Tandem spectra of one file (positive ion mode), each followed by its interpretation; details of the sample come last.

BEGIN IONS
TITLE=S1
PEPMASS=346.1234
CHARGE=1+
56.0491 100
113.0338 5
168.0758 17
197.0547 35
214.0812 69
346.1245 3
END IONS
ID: [M+H]+ of C13H19N3O8; best candidate, uncertain: 3-(3-amino-3-carboxypropyl)uridine, NC(CCn1c(=O)ccn(C2OC(CO)C(O)C2O)c1=O)C(=O)O. Confidence 0.66. Observed at 2.7 min.
Candidates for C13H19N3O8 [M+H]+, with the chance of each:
  3-(3-amino-3-carboxypropyl)uridine, NC(CCn1c(=O)ccn(C2OC(CO)C(O)C2O)c1=O)C(=O)O, p=0.66
  none of these, p=0.34
Peak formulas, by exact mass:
  56.0491 C3H6N+
  113.0338 C4H5N2O2+
  168.0758 C7H10N3O2+ loss of C6H10O6
  197.0547 C8H9N2O4+ loss of C5H11NO4
  214.0812 C8H12N3O4+ loss of C5H8O4
  346.1245 C13H20N3O8+ (precursor)

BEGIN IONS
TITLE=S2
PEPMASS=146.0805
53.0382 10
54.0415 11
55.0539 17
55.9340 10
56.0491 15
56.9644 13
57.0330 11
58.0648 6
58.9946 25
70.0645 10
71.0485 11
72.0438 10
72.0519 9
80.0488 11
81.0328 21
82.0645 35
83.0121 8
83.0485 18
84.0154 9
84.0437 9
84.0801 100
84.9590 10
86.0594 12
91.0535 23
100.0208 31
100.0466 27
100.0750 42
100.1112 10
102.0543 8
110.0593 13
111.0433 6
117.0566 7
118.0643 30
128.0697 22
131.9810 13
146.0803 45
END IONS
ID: C6H12NO3+; most likely C6H11NO3 as [M+H]+. No structure assigned. Confidence 0.76. Observed at 2.7 min.
Peak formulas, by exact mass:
  53.0382 C4H5+ loss of C2H7NO3
  55.0539 C4H7+ loss of C2H5NO3
  56.0491 C3H6N+ loss of C3H6O3
  57.0330 C3H5O+ loss of C3H7NO2
  58.0648 C3H8N+ loss of C3H4O3
  70.0645 C4H8N+ loss of C2H4O3
  71.0485 C4H7O+ loss of C2H5NO2
  72.0438 C3H6NO+ loss of C3H6O2
  80.0488 C5H6N+ loss of CH6O3
  81.0328 C5H5O+ loss of CH7NO2
  82.0645 C5H8N+ loss of CH2O2 + H2O
  83.0121 C4H3O2+ loss of C2H9NO
  83.0485 C5H7O+ loss of CH5NO2
  84.0437 C4H6NO+ loss of C2H6O2
  84.0801 C5H10N+ loss of CH2O3
  86.0594 C4H8NO+ loss of C2H4O2
  100.0750 C5H10NO+ loss of CH2O2
  102.0543 C4H8NO2+ loss of C2H4O
  110.0593 C6H8NO+ loss of 2 H2O
  111.0433 C6H7O2+ loss of H2O + NH3
  128.0697 C6H10NO2+ loss of H2O
  146.0803 C6H12NO3+ (precursor)

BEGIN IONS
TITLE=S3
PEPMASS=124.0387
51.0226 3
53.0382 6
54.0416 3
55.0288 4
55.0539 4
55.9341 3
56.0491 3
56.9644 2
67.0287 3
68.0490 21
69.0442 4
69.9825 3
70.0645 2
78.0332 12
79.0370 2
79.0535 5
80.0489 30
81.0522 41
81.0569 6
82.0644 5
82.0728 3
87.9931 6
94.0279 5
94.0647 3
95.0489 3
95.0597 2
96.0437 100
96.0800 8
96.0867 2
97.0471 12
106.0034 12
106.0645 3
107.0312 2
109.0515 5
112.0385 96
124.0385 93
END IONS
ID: C6H6NO2+; most likely C6H5NO2 as [M+H]+. No structure assigned. Confidence 0.81. Observed at 2.7 min.
Peak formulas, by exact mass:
  53.0382 C4H5+ loss of C2HNO2
  68.0490 C4H6N+ loss of C2O2
  78.0332 C5H4N+ loss of CH2O2
  80.0489 C5H6N+ loss of CO2
  94.0279 C5H4NO+ loss of CH2O
  96.0437 C5H6NO+ loss of CO
  124.0385 C6H6NO2+ (precursor)

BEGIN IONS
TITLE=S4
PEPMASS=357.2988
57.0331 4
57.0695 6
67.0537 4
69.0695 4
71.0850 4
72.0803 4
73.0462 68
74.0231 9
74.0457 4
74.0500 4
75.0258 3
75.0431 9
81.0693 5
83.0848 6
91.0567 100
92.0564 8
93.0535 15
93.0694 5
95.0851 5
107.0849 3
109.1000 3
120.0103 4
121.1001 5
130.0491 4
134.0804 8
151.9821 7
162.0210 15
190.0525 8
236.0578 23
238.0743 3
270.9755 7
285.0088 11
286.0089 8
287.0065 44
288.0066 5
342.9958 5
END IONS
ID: Tentative composition C21H41O4+. Much of the strong signal is not assigned to this ion. Observed at 2.7 min.

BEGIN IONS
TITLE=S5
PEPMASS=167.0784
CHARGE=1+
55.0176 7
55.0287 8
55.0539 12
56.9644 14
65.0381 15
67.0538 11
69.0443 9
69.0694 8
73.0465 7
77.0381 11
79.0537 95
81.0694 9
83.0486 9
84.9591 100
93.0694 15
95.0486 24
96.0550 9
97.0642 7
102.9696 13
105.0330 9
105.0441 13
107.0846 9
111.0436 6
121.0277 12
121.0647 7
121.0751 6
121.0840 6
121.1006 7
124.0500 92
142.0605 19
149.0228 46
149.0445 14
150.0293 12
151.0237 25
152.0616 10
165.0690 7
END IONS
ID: By mass alone: 124.0500 C5H6N3O+, 97.0642 C6H9O+, 96.0550 C4H6N3+, 83.0486 C5H7O+, 69.0694 C5H9+, 69.0443 C3H5N2+, 67.0538 C5H7+, 55.0539 C4H7+, 55.0287 C2H3N2+, 55.0176 C3H3O+. Observed at 2.7 min.

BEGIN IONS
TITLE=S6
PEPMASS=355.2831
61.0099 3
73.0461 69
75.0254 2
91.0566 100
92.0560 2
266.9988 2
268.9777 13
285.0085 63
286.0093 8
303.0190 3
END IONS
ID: Likely siloxane background ion. Confidence 0.95. Observed at 2.7 min.

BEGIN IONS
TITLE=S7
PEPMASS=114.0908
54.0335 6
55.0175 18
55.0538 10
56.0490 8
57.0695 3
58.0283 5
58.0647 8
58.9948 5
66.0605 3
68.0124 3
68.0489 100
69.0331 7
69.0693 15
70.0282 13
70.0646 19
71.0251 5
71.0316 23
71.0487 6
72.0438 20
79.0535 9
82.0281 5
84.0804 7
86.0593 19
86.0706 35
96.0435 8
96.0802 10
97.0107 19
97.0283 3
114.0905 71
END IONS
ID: C6H12NO+; most likely C6H11NO as [M+H]+. No structure assigned. Confidence 0.72. Observed at 2.7 min.
Candidates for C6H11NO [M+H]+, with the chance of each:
  Caprolactam, OC1=NCCCCC1, p=0.33
  2-imino-4-methylpentanal, CC(C)CC(=N)C=O, p=0.05
  2-iminohexanal, CCCCC(=N)C=O, p=0.05
  none of these, p=0.57
Peak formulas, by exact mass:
  54.0335 C3H4N+ loss of C3H8O
  55.0175 C3H3O+ loss of C3H9N
  55.0538 C4H7+ loss of C2H5NO
  56.0490 C3H6N+ loss of C3H6O
  58.0283 C2H4NO+ loss of C4H8
  58.0647 C3H8N+ loss of C3H4O
  68.0489 C4H6N+ loss of C2H6O
  69.0331 C4H5O+ loss of C2H7N
  69.0693 C5H9+ loss of CH3NO
  70.0282 C3H4NO+ loss of C3H8
  70.0646 C4H8N+ loss of C2H4O
  71.0487 C4H7O+ loss of C2H5N
  72.0438 C3H6NO+ loss of C3H6
  79.0535 C6H7+ loss of H2O + NH3
  84.0804 C5H10N+ loss of CH2O
  86.0593 C4H8NO+ loss of C2H4
  96.0802 C6H10N+ loss of H2O
  114.0905 C6H12NO+ (precursor)

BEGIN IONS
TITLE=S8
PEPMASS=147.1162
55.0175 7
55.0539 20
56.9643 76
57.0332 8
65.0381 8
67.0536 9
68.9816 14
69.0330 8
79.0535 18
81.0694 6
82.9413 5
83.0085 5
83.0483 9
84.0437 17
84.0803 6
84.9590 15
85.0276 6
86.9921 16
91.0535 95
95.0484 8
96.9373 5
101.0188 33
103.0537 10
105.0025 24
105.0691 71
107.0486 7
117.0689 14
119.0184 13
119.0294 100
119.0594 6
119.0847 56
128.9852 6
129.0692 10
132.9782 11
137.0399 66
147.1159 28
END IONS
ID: Ion formula C11H15+; adduct and structure open. Much of the strong signal is not assigned to this ion. Observed at 2.7 min.

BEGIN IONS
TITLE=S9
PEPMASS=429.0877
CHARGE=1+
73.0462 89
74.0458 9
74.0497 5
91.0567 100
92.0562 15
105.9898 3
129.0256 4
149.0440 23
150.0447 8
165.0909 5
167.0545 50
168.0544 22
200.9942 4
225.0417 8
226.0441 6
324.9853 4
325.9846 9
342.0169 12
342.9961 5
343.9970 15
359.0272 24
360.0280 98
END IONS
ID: Likely siloxane background ion. A better scan would help confirm this. Confidence 0.93. Observed at 2.7 min.

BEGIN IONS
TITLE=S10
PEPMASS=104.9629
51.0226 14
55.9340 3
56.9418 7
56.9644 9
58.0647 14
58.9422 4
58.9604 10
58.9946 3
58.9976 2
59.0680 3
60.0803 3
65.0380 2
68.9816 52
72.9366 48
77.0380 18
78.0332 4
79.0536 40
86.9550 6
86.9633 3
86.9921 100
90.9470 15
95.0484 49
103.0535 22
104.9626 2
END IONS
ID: Neutral losses: CH4O to 72.9366. Observed at 2.8 min.

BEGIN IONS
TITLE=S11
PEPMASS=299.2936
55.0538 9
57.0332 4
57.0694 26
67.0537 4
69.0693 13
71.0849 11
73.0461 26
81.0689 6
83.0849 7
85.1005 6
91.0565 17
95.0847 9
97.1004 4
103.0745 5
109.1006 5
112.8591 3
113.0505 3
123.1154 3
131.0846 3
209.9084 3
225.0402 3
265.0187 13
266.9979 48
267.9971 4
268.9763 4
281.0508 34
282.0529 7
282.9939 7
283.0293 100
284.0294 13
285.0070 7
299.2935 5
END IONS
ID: C19H39O2+; most likely C19H38O2 as [M+H]+. No structure assigned. Observed at 2.8 min.

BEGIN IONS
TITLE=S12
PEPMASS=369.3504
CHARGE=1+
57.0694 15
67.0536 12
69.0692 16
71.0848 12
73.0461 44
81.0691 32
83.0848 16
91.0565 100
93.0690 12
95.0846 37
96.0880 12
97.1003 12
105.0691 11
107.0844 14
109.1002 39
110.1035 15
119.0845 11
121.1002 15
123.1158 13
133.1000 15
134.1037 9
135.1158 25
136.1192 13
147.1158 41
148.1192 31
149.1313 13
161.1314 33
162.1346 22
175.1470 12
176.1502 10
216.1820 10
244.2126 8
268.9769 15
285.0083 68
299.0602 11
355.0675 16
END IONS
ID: Ion formula C27H45+; adduct and structure open. Class: Steroids and steroid derivatives. A better scan would help confirm this. Confidence 0.98. Observed at 2.8 min.
Candidates, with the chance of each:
  Cholestan-3-One, CC(C)CCCC(C)C1CCC2C3CCC4CC(=O)CCC4(C)C3CCC12C as [M+H-H2O]+, p=0.16
  5-beta-cholestan-3-beta,6-beta-diol, CC(C)CCCC(C)C1CCC2C3CC(O)C4CC(O)CCC4(C)C3CCC12C as [M+H-2H2O]+, p=0.06
  5beta-cholestane-3alpha,7alpha-diol, CC(C)CCCC(C)C1CCC2C3C(O)CC4CC(O)CCC4(C)C3CCC12C as [M+H-2H2O]+, p=0.06
  5alpha-Hydroxycholesterol, CC(C)CCCC(C)C1CCC2C3CCC4(O)CC(O)CCC4(C)C3CCC12C as [M+H-2H2O]+, p=0.05
  CC(C)CCCC(C)C1CCC2C3CCC4CC(O)CC(O)C4(C)C3CCC12C as [M+H-2H2O]+, p=0.05
  none of these, p=0.62
Peak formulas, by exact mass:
  57.0694 C4H9+
  67.0536 C5H7+
  69.0692 C5H9+
  71.0848 C5H11+
  81.0691 C6H9+
  83.0848 C6H11+
  93.0690 C7H9+
  95.0846 C7H11+
  97.1003 C7H13+
  105.0691 C8H9+
  107.0844 C8H11+
  109.1002 C8H13+
  119.0845 C9H11+
  121.1002 C9H13+
  123.1158 C9H15+
  133.1000 C10H13+
  135.1158 C10H15+
  147.1158 C11H15+
  149.1313 C11H17+
  161.1314 C12H17+
  175.1470 C13H19+ loss of C14H26

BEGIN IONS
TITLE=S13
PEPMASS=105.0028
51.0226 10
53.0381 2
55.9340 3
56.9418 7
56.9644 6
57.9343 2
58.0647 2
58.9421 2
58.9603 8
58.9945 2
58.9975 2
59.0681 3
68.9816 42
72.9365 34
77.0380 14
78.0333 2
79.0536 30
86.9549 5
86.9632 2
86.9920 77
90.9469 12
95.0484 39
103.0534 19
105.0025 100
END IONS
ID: Neutral losses: H2O to 86.9920, 2 H2O to 68.9816, C2H6O to 58.9603. Observed at 2.8 min.

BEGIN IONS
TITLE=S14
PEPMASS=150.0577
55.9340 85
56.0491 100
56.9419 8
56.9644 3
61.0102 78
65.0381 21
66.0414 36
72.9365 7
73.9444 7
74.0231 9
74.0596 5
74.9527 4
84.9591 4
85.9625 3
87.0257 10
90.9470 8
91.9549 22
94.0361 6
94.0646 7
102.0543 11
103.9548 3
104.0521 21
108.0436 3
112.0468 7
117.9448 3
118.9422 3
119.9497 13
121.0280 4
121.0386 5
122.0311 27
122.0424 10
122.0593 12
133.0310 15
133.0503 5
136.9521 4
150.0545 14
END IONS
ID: [M+H]+ of C5H11NO2S, probably Methionine, CSCCC(N)C(=O)O. Class: Carboxylic acids and derivatives. Confidence 0.79. Observed at 2.8 min.
Candidates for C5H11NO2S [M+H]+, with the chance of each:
  Methionine, CSCCC(N)C(=O)O, p=0.79
  none of these, p=0.21
Peak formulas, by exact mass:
  56.0491 C3H6N+ loss of C2H6O2S
  61.0102 C2H5S+ loss of C3H7NO2
  65.0381 C5H5+ loss of H7NO2S
  74.0231 C2H4NO2+ loss of C3H8S
  74.0596 C3H8NO+ loss of C2H4OS
  87.0257 C4H7S+ loss of CH5NO2
  102.0543 C4H8NO2+ loss of CH4S
  104.0521 C4H10NS+ loss of CH2O2
  133.0310 C5H9O2S+ loss of NH3

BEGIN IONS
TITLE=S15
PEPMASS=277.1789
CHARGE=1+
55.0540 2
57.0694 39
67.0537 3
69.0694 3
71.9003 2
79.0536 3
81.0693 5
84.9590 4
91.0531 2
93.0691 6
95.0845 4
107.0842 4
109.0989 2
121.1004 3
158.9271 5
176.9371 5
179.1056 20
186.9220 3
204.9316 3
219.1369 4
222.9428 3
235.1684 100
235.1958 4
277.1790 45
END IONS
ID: C17H25O3+; most likely C17H24O3 as [M+H]+. No structure assigned. Confidence 0.79. Observed at 2.8 min.
Candidates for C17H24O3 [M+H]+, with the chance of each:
  (2,6-ditert-butyl-4-formylphenyl) acetate, CC(=O)Oc1c(C(C)(C)C)cc(C=O)cc1C(C)(C)C, p=0.28
  (2,4-ditert-butyl-6-formylphenyl) acetate, CC(=O)Oc1c(C=O)cc(C(C)(C)C)cc1C(C)(C)C, p=0.05
  (3,6-ditert-butyl-2-formylphenyl) acetate, CC(=O)Oc1c(C(C)(C)C)ccc(C(C)(C)C)c1C=O, p=0.03
  CC(=O)OC=C1C=C(C(C)(C)C)C(=O)C(C(C)(C)C)=C1, p=0.03
  none of these, p=0.61
Peak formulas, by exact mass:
  57.0694 C4H9+
  81.0693 C6H9+ loss of C11H16O3
  93.0691 C7H9+ loss of C10H16O3
  95.0845 C7H11+ loss of C10H14O3
  179.1056 C11H15O2+ loss of C6H10O
  235.1684 C15H23O2+ loss of C2H2O
  277.1790 C17H25O3+ (precursor)

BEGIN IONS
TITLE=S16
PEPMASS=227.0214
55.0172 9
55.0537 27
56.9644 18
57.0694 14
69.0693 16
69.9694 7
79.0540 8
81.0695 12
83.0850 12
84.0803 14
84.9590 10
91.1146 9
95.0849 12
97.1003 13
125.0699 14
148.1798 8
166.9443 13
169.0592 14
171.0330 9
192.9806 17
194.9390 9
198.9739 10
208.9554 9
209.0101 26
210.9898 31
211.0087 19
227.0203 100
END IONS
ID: Neutral losses: H2O to 209.0101. By mass alone: 79.0540 C6H7+, 69.0693 C5H9+, 57.0694 C4H9+, 55.0537 C4H7+, 55.0172 C3H3O+. Observed at 2.8 min.

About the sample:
Species: Homo sapiens
Acquired on: Orbitrap Fusion Lumos
Study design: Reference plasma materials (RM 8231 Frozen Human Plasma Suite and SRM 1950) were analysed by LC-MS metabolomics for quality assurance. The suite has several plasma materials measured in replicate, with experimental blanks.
Sample metadata: extract: cold ethanol protein precipitation; material: plasma (NIST SRM 1950); method: C18 HSS T3, positive mode
Project: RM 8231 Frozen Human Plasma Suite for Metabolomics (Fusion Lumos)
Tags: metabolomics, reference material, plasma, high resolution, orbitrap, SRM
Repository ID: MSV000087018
